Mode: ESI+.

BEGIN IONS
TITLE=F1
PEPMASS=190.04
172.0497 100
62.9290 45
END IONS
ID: Reads as inorganic or metal-containing ion. A better scan would help confirm this. Observed at 18.7 min.

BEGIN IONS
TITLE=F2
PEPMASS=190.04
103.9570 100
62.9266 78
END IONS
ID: Reads as inorganic or metal-containing ion. A better scan would help confirm this. Observed at 18.5 min.

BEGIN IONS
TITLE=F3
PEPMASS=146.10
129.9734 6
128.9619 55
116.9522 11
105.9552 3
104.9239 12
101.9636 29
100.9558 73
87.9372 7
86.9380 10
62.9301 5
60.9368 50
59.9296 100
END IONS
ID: Reads as inorganic or metal-containing ion. Observed at 18.8 min.

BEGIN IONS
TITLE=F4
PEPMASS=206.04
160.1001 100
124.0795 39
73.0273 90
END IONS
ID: Reads as inorganic or metal-containing ion. A better scan would help confirm this. Observed at 18.7 min.

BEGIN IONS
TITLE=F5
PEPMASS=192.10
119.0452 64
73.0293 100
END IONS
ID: Reads as inorganic or metal-containing ion. A better scan would help confirm this. Observed at 18.7 min.

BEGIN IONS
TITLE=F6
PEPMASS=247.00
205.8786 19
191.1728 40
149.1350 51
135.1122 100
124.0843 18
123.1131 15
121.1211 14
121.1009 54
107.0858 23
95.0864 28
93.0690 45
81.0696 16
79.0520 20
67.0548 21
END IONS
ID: Reads as inorganic or metal-containing ion. A better scan would help confirm this. Observed at 18.9 min.

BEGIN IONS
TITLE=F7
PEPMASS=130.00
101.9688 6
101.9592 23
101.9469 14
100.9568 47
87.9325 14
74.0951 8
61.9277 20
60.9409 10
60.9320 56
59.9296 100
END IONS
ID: Reads as inorganic or metal-containing ion. Observed at 18.5 min.

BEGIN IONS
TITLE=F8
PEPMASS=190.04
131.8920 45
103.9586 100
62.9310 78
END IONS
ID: Reads as inorganic or metal-containing ion. A better scan would help confirm this. Observed at 18.7 min.

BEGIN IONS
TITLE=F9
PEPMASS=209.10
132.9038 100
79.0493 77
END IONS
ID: Reads as inorganic or metal-containing ion. A better scan would help confirm this. Observed at 18.8 min.

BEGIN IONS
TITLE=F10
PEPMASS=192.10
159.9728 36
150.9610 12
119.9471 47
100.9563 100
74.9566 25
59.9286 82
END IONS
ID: Reads as inorganic or metal-containing ion. A better scan would help confirm this. Observed at 18.9 min.

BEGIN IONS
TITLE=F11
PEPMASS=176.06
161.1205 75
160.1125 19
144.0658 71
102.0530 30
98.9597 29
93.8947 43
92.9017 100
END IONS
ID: Reads as inorganic or metal-containing ion. A better scan would help confirm this. Observed at 18.6 min.

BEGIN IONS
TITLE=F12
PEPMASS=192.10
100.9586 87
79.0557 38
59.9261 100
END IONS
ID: Reads as inorganic or metal-containing ion. A better scan would help confirm this. Observed at 18.9 min.

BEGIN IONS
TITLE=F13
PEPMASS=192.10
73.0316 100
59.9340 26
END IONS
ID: Reads as inorganic or metal-containing ion. A better scan would help confirm this. Observed at 18.8 min.

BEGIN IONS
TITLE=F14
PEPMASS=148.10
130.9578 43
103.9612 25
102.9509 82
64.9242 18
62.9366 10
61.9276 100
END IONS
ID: Reads as inorganic or metal-containing ion. Observed at 18.8 min.

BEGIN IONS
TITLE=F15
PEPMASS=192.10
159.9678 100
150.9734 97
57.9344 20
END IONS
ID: Reads as inorganic or metal-containing ion. A better scan would help confirm this. Observed at 18.8 min.

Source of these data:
Sample origin: Mus musculus
Instrument: ABI Sciex 5600 TripleTOF
Sample: material: serum; genotype: wild type; treatment: untreated control; chromatography: Reversed phase; ACQUITY UPLC BEH C18 (100 x 2.1mm,1.7um)
Project: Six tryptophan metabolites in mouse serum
